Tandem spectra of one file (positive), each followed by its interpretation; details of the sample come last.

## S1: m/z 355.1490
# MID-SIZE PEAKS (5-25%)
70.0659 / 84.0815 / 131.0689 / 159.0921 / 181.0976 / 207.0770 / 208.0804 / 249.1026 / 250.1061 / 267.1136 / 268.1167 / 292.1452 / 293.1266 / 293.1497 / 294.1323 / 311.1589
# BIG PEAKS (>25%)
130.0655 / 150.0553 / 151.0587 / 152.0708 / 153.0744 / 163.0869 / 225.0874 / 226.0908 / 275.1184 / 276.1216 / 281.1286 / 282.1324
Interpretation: Precursor loses C8H13NO5 to 152.0708. Low-mass fragments fit 159.0921 C10H11N2+, 130.0655 C9H8N+, 84.0815 C5H10N+, 70.0659 C4H8N+. No formula scored well. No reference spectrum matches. RT 9.3 min.

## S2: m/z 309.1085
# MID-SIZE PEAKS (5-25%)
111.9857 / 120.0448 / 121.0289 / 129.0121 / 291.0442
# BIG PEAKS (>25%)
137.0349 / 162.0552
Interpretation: Tentatively 2-[(4-acetamidobenzoyl)amino]pentanedioic acid, CC(=O)Nc1ccc(C(=O)NC(CCC(=O)O)C(=O)O)cc1 (C14H16N2O6, [M+H]+). RT 9.4 min.
Candidates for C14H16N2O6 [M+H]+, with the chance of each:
  67% 2-[(4-acetamidobenzoyl)amino]pentanedioic acid, CC(=O)Nc1ccc(C(=O)NC(CCC(=O)O)C(=O)O)cc1
  33% not listed
Annotated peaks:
  120.0448 C7H6NO+ loss of C7H11NO5
  121.0289 C7H5O2+ loss of C7H12N2O4
  137.0349 C6H5N2O2+ loss of C8H12O4
  162.0552 C9H8NO2+ loss of C5H9NO4

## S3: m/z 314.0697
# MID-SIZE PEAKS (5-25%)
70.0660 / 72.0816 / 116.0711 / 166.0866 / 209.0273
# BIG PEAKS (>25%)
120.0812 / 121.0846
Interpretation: Tentative composition C13H16NO6S+. RT 9.4 min.
Annotated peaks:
  70.0660 C4H8N+
  72.0816 C4H10N+
  116.0711 C5H10NO2+ loss of C8H6O4S
  120.0812 C8H10N+ loss of C5H6O6S
  166.0866 C9H12NO2+ loss of C4H4O4S
  209.0273 C10H9O3S+ loss of C3H7NO3

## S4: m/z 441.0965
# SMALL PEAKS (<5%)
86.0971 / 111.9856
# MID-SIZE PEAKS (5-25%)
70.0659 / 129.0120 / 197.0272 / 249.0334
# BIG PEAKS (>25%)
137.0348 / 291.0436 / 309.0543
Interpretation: Precursor loses C5H8O4 to 309.0543. Formula candidates: C18H21N2O9S+ 0.53. The first would be C18H20N2O9S as [M+H]+. Assuming C18H21N2O9S+: fragments: 309.0543 C13H13N2O5S+, 291.0436 C13H11N2O4S+, 249.0334 C11H9N2O3S+, 197.0272 C9H9O3S+, 137.0348 C6H5N2O2+, 129.0120 C4H5N2OS+, 111.9856 C4H2NOS+, 86.0971 C5H12N+, 70.0659 C4H8N+. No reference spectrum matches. RT 9.4 min.

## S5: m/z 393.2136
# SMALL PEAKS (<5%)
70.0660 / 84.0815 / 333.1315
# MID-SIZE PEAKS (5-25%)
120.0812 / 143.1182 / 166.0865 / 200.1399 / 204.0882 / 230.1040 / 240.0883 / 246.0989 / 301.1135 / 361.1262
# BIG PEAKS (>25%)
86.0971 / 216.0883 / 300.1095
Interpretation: The ion is C19H29N4O5+. RT 9.4 min.
Annotated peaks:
  70.0660 C4H8N+
  84.0815 C5H10N+
  86.0971 C5H12N+
  120.0812 C8H10N+
  143.1182 C7H15N2O+
  166.0865 C9H12NO2+
  200.1399 C9H18N3O2+ loss of C10H11NO3
  204.0882 C8H14NO5+ loss of C11H15N3
  216.0883 C9H14NO5+ loss of C10H15N3
  230.1040 C10H16NO5+ loss of C9H13N3
  240.0883 C11H14NO5+ loss of C8H15N3

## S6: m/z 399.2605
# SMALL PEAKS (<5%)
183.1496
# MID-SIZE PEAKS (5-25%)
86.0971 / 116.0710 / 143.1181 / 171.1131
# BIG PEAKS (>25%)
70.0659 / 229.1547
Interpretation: Tentatively CCC(C)C(NC(=O)C1CCCN1C(=O)C(NC(=O)C(C)N)C(C)C)C(=O)O or a related isomer (C19H34N4O5, [M+H]+). RT 9.4 min.
Candidates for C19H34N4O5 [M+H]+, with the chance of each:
  36% CCC(C)C(NC(=O)C1CCCN1C(=O)C(NC(=O)C(C)N)C(C)C)C(=O)O
  3% CC(C)CC(NC(=O)C1CCCN1C(=O)C(NC(=O)C(C)N)C(C)C)C(=O)O (in silico)
  61% not listed
Annotated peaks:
  70.0659 C4H8N+
  86.0971 C5H12N+
  116.0710 C5H10NO2+
  143.1181 C7H15N2O+
  171.1131 C8H15N2O2+
  183.1496 C10H19N2O+
  229.1547 C11H21N2O3+ loss of C8H14N2O2

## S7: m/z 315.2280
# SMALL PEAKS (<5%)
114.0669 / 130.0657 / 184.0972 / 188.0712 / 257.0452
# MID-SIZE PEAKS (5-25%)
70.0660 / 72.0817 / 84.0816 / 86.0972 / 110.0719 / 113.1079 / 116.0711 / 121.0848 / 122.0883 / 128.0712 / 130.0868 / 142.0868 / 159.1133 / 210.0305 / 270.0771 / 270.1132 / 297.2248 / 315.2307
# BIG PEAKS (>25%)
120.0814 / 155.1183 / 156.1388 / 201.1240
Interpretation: Tentative composition C16H31N2O4+. RT 9.4 min.
Annotated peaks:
  70.0660 C4H8N+
  72.0817 C4H10N+
  84.0816 C5H10N+
  86.0972 C5H12N+
  113.1079 C6H13N2+
  116.0711 C5H10NO2+ loss of C11H21NO2
  120.0814 C8H10N+ loss of C8H21NO4
  128.0712 C6H10NO2+ loss of C10H21NO2
  130.0657 C9H8N+ loss of C7H23NO4
  130.0868 C6H12NO2+ loss of C10H19NO2
  142.0868 C7H12NO2+ loss of C9H19NO2
  155.1183 C8H15N2O+ loss of C8H16O3
  156.1388 C9H18NO+ loss of C7H13NO3
  159.1133 C7H15N2O2+ loss of C9H16O2
  184.0972 C9H14NO3+ loss of C7H17NO
  201.1240 C9H17N2O3+ loss of C7H14O
  315.2307 precursor

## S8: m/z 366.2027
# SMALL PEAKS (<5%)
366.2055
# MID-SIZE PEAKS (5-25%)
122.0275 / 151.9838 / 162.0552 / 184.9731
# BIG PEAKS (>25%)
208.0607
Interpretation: Tentatively Leu-Ser-Phe, CC(C)CC(N)C(=O)NC(CO)C(=O)NC(Cc1ccccc1)C(=O)O or a related isomer (C18H27N3O5, [M+H]+). RT 9.4 min.
Annotated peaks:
  162.0552 C9H8NO2+
  208.0607 C10H10NO4+ loss of C8H18N2O
  366.2055 precursor

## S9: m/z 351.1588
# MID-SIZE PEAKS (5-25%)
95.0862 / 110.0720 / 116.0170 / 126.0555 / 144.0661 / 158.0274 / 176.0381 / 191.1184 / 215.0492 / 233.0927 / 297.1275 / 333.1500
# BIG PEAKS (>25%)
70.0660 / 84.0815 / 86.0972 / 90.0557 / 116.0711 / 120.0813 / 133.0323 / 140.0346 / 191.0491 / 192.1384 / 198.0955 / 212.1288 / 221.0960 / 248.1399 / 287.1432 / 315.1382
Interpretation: Tentative composition C14H27N2O6S+. RT 9.4 min.
Annotated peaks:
  70.0660 C4H8N+
  84.0815 C5H10N+
  86.0972 C5H12N+
  90.0557 C3H8NO2+
  95.0862 C7H11+
  116.0170 C4H6NOS+
  116.0711 C5H10NO2+
  120.0813 C8H10N+
  126.0555 C6H8NO2+
  133.0323 C5H9O2S+
  140.0346 C6H6NO3+
  144.0661 C6H10NO3+
  158.0274 C6H8NO2S+ loss of C8H19NO4
  176.0381 C6H10NO3S+ loss of C8H17NO3
  191.1184 C11H15N2O+ loss of C3H12O5S
  192.1384 C12H18NO+ loss of C2H9NO5S
  198.0955 C10H16NOS+ loss of C4H11NO5
  212.1288 C11H18NO3+ loss of C3H9NO3S
  221.0960 C8H17N2O3S+ loss of C6H10O3
  233.0927 C12H13N2O3+ loss of C2H14O3S
  287.1432 C13H23N2O3S+ loss of CH2O2 + H2O
  297.1275 C14H21N2O3S+ loss of 3 H2O
  315.1382 C14H23N2O4S+ loss of 2 H2O
  333.1500 C14H25N2O5S+ loss of H2O

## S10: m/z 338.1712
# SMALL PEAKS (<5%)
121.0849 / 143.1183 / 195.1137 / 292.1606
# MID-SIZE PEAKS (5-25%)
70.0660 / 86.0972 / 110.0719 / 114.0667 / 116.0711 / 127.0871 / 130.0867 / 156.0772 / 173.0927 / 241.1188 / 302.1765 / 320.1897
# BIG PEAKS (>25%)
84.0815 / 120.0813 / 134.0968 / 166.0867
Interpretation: C16H24N3O5+; most likely C16H23N3O5 as [M+H]+. No structure assigned. RT 9.4 min.
Annotated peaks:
  70.0660 C4H8N+
  84.0815 C5H10N+
  86.0972 C5H12N+
  110.0719 C5H8N3+
  114.0667 C4H8N3O+
  116.0711 C5H10NO2+
  120.0813 C8H10N+
  127.0871 C6H11N2O+
  130.0867 C6H12NO2+
  134.0968 C9H12N+
  143.1183 C7H15N2O+ loss of C9H9NO4
  156.0772 C6H10N3O2+ loss of C10H14O3
  166.0867 C9H12NO2+ loss of C7H12N2O3
  173.0927 C7H13N2O3+ loss of C9H11NO2
  195.1137 C10H15N2O2+ loss of C6H9NO3
  241.1188 C11H17N2O4+ loss of C5H7NO

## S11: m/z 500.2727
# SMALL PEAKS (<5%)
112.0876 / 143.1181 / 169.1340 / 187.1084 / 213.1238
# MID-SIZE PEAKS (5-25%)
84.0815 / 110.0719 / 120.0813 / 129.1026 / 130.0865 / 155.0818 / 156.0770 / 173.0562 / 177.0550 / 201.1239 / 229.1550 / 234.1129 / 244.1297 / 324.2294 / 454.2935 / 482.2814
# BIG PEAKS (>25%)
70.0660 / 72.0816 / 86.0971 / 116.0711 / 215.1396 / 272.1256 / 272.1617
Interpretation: Tentative composition C22H38N5O8+. RT 9.4 min.
Annotated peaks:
  70.0660 C4H8N+
  72.0816 C4H10N+
  84.0815 C5H10N+
  86.0971 C5H12N+
  110.0719 C5H8N3+
  112.0876 C5H10N3+
  116.0711 C5H10NO2+
  120.0813 C8H10N+
  129.1026 C6H13N2O+
  130.0865 C6H12NO2+
  143.1181 C7H15N2O+
  155.0818 C7H11N2O2+
  156.0770 C6H10N3O2+
  169.1340 C9H17N2O+
  173.0562 C6H9N2O4+
  177.0550 C10H9O3+
  187.1084 C8H15N2O3+
  201.1239 C9H17N2O3+
  213.1238 C10H17N2O3+
  215.1396 C10H19N2O3+
  229.1550 C11H21N2O3+
  234.1129 C13H16NO3+
  244.1297 C10H18N3O4+
  272.1256 C11H18N3O5+
  272.1617 C12H22N3O4+
  324.2294 C17H30N3O3+ loss of C5H8N2O5

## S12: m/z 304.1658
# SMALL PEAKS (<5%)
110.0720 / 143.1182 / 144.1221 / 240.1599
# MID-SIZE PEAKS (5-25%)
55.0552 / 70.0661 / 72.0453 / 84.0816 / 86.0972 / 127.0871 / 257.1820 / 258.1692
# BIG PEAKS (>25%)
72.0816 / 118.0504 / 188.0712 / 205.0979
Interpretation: [M+H]+ of C16H21N3O3; probably Val-trp, CC(C)C(N)C(=O)NC(Cc1c[nH]c2ccccc12)C(=O)O or a near isomer. Likely class: Carboxylic acids and derivatives. RT 9.4 min.
Candidates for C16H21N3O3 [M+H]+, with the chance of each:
  84% Val-trp, CC(C)C(N)C(=O)NC(Cc1c[nH]c2ccccc12)C(=O)O
  16% not listed
Annotated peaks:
  55.0552 C4H7+
  70.0661 C4H8N+
  72.0453 C3H6NO+
  72.0816 C4H10N+
  84.0816 C5H10N+
  86.0972 C5H12N+
  110.0720 C5H8N3+ loss of C11H14O3
  118.0504 C4H8NO3+ loss of C12H14N2
  127.0871 C6H11N2O+ loss of C10H11NO2
  143.1182 C7H15N2O+ loss of C9H7NO2
  188.0712 C11H10NO2+ loss of C5H12N2O
  205.0979 C11H13N2O2+ loss of C5H9NO

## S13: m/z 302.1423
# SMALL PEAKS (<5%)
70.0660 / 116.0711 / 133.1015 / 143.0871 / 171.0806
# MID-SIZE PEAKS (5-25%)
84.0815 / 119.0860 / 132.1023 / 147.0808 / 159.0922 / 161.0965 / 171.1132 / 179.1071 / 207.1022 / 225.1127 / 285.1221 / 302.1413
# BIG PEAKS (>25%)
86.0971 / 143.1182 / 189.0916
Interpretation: Low-mass fragments fit 159.0922 C10H11N2+, 119.0860 C9H11+, 86.0971 C5H12N+, 84.0815 C5H10N+. No formula scored well. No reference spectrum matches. RT 9.4 min.

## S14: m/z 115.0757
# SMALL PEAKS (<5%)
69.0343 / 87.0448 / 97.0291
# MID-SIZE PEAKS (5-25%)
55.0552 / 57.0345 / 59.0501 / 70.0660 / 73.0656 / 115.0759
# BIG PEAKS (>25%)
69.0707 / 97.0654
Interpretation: Precursor loses H2O to 97.0654, C2H2O to 73.0656, CH2O2 to 69.0707, C2H4O2 to 55.0552. Low-mass fragments fit 97.0654 C6H9O+, 73.0656 C4H9O+, 70.0660 C4H8N+, 69.0707 C5H9+, 59.0501 C3H7O+, 57.0345 C3H5O+, 55.0552 C4H7+. No formula scored well. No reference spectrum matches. RT 9.4 min.

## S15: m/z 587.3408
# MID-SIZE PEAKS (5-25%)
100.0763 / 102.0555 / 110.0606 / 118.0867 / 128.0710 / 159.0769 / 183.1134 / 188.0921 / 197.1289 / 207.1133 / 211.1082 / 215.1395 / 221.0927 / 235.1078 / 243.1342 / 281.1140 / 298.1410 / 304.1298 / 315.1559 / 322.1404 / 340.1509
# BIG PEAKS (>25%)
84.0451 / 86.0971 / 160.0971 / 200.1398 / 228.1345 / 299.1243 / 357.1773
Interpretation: C26H47N6O9+; most likely C26H46N6O9 as [M+H]+. No structure assigned. RT 9.4 min.
Annotated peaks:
  84.0451 C4H6NO+
  86.0971 C5H12N+
  100.0763 C5H10NO+
  102.0555 C4H8NO2+
  110.0606 C6H8NO+
  118.0867 C5H12NO2+
  128.0710 C6H10NO2+
  159.0769 C6H11N2O3+
  160.0971 C7H14NO3+
  183.1134 C9H15N2O2+
  188.0921 C8H14NO4+
  197.1289 C10H17N2O2+
  200.1398 C9H18N3O2+
  207.1133 C11H15N2O2+
  211.1082 C10H15N2O3+
  215.1395 C10H19N2O3+
  221.0927 C11H13N2O3+
  228.1345 C10H18N3O3+
  243.1342 C11H19N2O4+
  281.1140 C13H17N2O5+
  298.1410 C13H20N3O5+
  299.1243 C13H19N2O6+
  304.1298 C15H18N3O4+
  315.1559 C14H23N2O6+
  322.1404 C15H20N3O5+
  340.1509 C15H22N3O6+
  357.1773 C15H25N4O6+

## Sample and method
Organism: Mus musculus
Instrument: Q-Exactive
Study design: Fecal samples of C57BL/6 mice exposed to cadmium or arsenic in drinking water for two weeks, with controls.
Material: feces
Method: nanoLC Q-Exactive positive DDA
Time: 2 weeks exposure
Medium: drinking water
Strain: C57BL/6
Dataset: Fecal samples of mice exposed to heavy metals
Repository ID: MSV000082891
